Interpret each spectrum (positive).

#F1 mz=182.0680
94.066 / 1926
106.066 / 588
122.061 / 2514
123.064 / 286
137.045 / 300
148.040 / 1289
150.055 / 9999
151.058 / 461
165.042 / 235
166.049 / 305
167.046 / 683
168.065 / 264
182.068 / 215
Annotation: Low-mass fragments fit 122.061 C7H8NO+, 106.066 C7H8N+. Formula: undetermined. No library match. Retention 0.4 min.

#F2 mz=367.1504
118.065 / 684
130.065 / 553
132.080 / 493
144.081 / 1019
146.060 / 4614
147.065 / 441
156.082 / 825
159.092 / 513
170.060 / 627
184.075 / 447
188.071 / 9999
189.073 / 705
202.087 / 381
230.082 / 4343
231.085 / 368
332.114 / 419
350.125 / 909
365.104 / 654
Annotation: [M+H]+ of C17H22N2O7; a weak lead is 1-beta-D-Glucopyranosyl-L-tryptophan, NC(Cc1cn(C2OC(CO)C(O)C(O)C2O)c2ccccc12)C(=O)O or something close to it. (p = 0.62). Retention 0.5 min.
Assigned peaks: 118.065: C8H8N+; 130.065: C9H8N+; 144.081: C10H10N+; 146.060: C9H8NO+; 156.082: C11H10N+; 159.092: C10H11N2+; 170.060: C11H8NO+; 188.071: C11H10NO2+; 230.082: C13H12NO3+; 332.114: C17H18NO6+; 350.125: C17H20NO7+
Possible structures for C17H22N2O7 [M+H]+ (probability): Tryptophan 2-C-mannoside, NC(Cc1c(C2OC(CO)C(O)C(O)C2O)[nH]c2ccccc12)C(=O)O, p=29%; 1-beta-D-Glucopyranosyl-L-tryptophan, NC(Cc1cn(C2OC(CO)C(O)C(O)C2O)c2ccccc12)C(=O)O, p=9%; NC(Cc1c[nH]c2ccccc12)C(=O)OC1C(O)OC(CO)C(O)C1O, p=4%; something else, p=58%

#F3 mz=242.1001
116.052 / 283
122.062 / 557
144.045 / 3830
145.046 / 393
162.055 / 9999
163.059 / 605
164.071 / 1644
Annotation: Composition C9H17NNaO5+; not identified further. This ion alone may not settle the call. Retention 0.6 min.

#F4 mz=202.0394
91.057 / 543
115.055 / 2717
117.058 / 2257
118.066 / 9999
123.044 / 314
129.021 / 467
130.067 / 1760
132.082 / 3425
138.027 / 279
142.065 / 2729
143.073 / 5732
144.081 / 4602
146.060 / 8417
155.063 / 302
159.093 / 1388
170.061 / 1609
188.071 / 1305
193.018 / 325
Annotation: Formula: undetermined. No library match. Retention 0.9 min.

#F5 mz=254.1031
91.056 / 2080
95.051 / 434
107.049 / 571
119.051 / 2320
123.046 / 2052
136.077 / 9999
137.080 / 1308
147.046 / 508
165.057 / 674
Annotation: Low-mass fragments fit 136.077 C8H10NO+. Formula: undetermined. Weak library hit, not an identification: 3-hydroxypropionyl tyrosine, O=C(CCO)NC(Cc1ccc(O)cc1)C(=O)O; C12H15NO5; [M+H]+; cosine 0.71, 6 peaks. Retention 1.5 min.

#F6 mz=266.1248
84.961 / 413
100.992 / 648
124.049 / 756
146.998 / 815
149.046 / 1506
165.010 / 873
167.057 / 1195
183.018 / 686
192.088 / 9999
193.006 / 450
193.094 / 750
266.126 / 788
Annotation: Low-mass fragments fit 167.057 C6H7N4O2+, 149.046 C6H5N4O+. Ranked ion formulas (unconfirmed): C11H16N5O3+ (46% of fragment height). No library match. Retention 1.9 min.

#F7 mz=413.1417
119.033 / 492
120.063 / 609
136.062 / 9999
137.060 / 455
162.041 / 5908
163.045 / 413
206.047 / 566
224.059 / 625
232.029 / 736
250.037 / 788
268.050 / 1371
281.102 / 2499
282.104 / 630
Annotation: [M+H]+ of C15H20N6O8, probably N6-Threonylcarbamoyladenosine, CC(O)C(NC(=O)Nc1ncnc2c1ncn2C1OC(CO)C(O)C1O)C(=O)O. Class: Purine nucleosides. (p = 0.74). Retention 2.1 min.
Assigned peaks: 136.062: C5H6N5+ protonated adenine; 137.060: C8H9O2+; 281.102: C12H15N3O5+•
Possible structures for C15H20N6O8 [M+H]+ (probability): N6-Threonylcarbamoyladenosine, CC(O)C(NC(=O)Nc1ncnc2c1ncn2C1OC(CO)C(O)C1O)C(=O)O, p=74%; something else, p=26%

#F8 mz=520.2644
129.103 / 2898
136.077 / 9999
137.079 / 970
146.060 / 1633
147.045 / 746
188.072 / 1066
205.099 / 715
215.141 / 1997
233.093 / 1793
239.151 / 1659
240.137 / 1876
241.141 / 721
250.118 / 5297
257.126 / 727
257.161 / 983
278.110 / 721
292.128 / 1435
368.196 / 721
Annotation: Low-mass fragments fit 146.060 C9H8NO+, 136.077 C8H10NO+, 129.103 C6H13N2O+. Formula: undetermined. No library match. Retention 3.0 min.

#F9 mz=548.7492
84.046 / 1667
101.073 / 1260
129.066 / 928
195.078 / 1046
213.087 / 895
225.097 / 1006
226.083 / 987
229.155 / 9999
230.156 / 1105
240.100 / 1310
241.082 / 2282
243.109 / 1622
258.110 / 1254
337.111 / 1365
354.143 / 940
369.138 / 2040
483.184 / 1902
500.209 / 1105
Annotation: Low-mass fragments fit 129.066 C5H9N2O2+. Formula: undetermined. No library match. Retention 3.2 min.

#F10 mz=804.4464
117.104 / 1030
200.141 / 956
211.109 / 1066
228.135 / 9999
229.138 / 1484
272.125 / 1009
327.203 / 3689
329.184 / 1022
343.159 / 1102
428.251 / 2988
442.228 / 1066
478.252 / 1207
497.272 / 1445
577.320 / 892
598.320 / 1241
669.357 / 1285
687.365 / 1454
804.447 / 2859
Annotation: Likely formula C34H61N9O13 ([M+H]+, ion C34H62N9O13+). (p = 0.82). Retention 3.3 min.
Assigned peaks: 211.109: C10H15N2O3+; 228.135: C10H18N3O3+; 272.125: C11H18N3O5+; 327.203: C14H31O8+; 343.159: C9H23N6O8+; 428.251: C18H38NO10+; 497.272: C21H41N2O11+; 598.320: C25H48N3O13+; 669.357: C26H51N7O13+•; 804.447: C34H62N9O13+ precursor
Possible structures for C34H61N9O13 [M+H]+ (probability): CC(NC(=O)C(NC(=O)C(CO)NC(=O)C(NC(=O)C(NC(=O)C(CCC(N)=O)NC(=O)C(N)C(C)C)C(C)C)C(C)O)C(C)O)C(=O)NC(C(=O)O)C(C)C (in silico), p=13%; something else, p=87%

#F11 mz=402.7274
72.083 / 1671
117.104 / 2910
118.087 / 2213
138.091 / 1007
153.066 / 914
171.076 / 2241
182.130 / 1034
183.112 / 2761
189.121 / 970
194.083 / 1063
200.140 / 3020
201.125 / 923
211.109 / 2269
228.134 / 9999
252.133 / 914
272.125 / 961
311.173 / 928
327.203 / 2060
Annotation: Low-mass fragments fit 118.087 C5H12NO2+. Formula: undetermined. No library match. Retention 3.3 min.

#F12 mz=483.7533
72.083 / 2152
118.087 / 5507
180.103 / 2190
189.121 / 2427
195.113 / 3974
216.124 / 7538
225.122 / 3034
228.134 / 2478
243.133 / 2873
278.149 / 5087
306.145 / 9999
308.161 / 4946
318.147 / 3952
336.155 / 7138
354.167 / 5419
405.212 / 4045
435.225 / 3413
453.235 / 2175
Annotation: Low-mass fragments fit 118.087 C5H12NO2+. Formula: undetermined. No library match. Retention 3.3 min.

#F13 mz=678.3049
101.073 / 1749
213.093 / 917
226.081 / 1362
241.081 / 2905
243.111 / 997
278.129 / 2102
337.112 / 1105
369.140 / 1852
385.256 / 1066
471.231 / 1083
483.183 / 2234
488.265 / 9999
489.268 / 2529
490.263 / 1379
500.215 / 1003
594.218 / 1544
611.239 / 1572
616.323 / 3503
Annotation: Ranked ion formulas (unconfirmed): C29H54NNaO11PS+ (86% of fragment height). The first would be C29H54NO11PS as [M+Na]+. If C29H54NNaO11PS+: peaks explained: 616.323 C28H52NNaO10P+, 483.183 C20H36O9PS+, 471.231 C22H41NaO5PS+. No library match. Retention 3.3 min.

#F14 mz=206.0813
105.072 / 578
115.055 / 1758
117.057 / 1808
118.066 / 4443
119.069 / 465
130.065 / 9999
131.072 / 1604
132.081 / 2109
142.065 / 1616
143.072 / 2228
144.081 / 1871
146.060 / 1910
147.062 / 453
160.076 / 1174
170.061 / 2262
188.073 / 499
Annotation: [M+H]+ of C11H11NO3, probably Indolelactic acid, O=C(O)C(O)Cc1c[nH]c2ccccc12. Class: Indoles and derivatives. (p = 0.90). Retention 3.4 min.
Assigned peaks: 115.055: C9H7+; 117.057: C8H7N+•; 118.066: C8H8N+ (piece *c1c[nH]c2ccccc12); 130.065: C9H8N+ indolylmethyl (quinolinium); 132.081: C9H10N+ (piece *Cc1c[nH]c2ccccc12); 142.065: C10H8N+; 144.081: C10H10N+; 146.060: C9H8NO+; 160.076: C10H10NO+; 170.061: C11H8NO+
Possible structures for C11H11NO3 [M+H]+ (probability): Indolelactic acid, O=C(O)C(O)Cc1c[nH]c2ccccc12, p=90%; something else, p=10%

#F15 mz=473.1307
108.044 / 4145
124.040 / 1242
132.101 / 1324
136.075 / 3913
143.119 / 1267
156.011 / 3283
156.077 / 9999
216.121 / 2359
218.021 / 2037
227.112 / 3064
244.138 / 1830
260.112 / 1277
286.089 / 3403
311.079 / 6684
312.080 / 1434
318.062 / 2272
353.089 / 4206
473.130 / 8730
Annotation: Precursor loses C6H10O5 to 311.079. Low-mass fragments fit 143.119 C7H15N2O+, 124.040 C6H6NO2+. Formula: undetermined. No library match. Retention 3.6 min.

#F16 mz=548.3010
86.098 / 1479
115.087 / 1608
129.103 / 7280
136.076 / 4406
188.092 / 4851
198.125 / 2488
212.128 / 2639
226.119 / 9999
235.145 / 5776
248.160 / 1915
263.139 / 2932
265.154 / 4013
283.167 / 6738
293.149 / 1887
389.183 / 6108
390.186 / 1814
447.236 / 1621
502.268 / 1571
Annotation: Low-mass fragments fit 136.076 C8H10NO+, 129.103 C6H13N2O+, 115.087 C5H11N2O+. Formula: undetermined. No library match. Retention 3.6 min.

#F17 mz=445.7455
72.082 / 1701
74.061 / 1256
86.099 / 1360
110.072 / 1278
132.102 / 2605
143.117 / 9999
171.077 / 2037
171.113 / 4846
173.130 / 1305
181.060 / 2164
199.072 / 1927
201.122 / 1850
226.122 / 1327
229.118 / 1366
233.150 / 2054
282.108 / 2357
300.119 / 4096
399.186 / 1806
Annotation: Low-mass fragments fit 132.102 C6H14NO2+. Formula: undetermined. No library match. Retention 3.7 min.

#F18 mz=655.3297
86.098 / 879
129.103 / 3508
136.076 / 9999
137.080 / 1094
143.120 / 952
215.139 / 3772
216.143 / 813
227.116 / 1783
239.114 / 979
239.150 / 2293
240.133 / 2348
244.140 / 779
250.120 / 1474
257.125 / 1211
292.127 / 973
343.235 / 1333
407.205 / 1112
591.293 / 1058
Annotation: Low-mass fragments fit 136.076 C8H10NO+, 129.103 C6H13N2O+. Formula: undetermined. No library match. Retention 3.7 min.

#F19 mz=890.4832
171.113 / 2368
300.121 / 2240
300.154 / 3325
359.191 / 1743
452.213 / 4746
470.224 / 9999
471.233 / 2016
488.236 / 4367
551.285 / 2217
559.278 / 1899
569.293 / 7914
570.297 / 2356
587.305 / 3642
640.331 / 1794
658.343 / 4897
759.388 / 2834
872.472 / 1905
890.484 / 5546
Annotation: Low-mass fragments fit 171.113 C8H15N2O2+. Formula: undetermined. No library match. Retention 3.7 min.

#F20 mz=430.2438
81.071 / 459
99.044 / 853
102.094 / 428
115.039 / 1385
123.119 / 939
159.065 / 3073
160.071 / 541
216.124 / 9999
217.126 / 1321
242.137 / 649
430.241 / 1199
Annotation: Low-mass fragments fit 115.039 C5H7O3+, 99.044 C5H7O2+. Formula: undetermined. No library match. Retention 3.9 min.

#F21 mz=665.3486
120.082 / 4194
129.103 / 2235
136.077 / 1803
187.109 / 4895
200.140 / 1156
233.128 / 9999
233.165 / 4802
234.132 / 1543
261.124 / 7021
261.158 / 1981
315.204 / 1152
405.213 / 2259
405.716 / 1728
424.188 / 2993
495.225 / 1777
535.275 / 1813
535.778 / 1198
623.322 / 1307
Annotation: Low-mass fragments fit 129.103 C6H13N2O+. Formula: undetermined. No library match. Retention 4.0 min.

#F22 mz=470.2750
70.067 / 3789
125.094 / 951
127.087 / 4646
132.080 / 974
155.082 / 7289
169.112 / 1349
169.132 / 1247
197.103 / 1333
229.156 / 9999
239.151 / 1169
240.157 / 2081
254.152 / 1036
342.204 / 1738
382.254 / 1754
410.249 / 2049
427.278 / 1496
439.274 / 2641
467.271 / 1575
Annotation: Low-mass fragments fit 155.082 C7H11N2O2+, 127.087 C6H11N2O+. Formula: undetermined. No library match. Retention 4.1 min.

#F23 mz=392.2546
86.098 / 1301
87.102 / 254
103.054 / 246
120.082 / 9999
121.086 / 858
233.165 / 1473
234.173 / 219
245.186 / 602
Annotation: [M+H]+ of C21H33N3O4; a weak lead is Phe-Leu-Ile, CCC(C)C(NC(=O)C(CC(C)C)NC(=O)C(N)Cc1ccccc1)C(=O)O or something close to it. Class: Polypeptides. (p = 0.53). Retention 4.3 min.
Assigned peaks: 86.098: C5H12N+; 120.082: C8H10N+; 233.165: C14H21N2O+

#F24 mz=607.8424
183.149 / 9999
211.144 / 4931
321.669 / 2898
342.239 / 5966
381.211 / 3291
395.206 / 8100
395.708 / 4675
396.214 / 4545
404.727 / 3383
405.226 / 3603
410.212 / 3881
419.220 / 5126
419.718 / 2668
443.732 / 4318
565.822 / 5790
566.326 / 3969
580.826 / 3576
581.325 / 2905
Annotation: Formula: undetermined. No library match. Retention 4.4 min.

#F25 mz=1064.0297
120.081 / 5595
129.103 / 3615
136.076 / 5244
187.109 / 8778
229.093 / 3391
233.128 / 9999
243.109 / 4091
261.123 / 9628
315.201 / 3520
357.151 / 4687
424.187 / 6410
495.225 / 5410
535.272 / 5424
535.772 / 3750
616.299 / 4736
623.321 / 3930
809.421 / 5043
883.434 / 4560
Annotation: Low-mass fragments fit 136.076 C8H10NO+, 129.103 C6H13N2O+, 120.081 C8H10N+. Formula: undetermined. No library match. Retention 4.4 min.

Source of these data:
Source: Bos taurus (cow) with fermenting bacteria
Acquired on: maXis
Preparation in this study: Ethanol-water extraction (FoodOmics protocol); C18 reverse-phase UHPLC, Bruker maXis Impact HD, ESI positive, MS and MS/MS; sulfadimethoxine internal standard.
Method: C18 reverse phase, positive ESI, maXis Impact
Extract: ethanol-water (19:1)
Brand: Oikos
Material: yogurt
Project: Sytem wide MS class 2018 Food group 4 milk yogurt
Keywords: yogurt, milk, food, GFOP
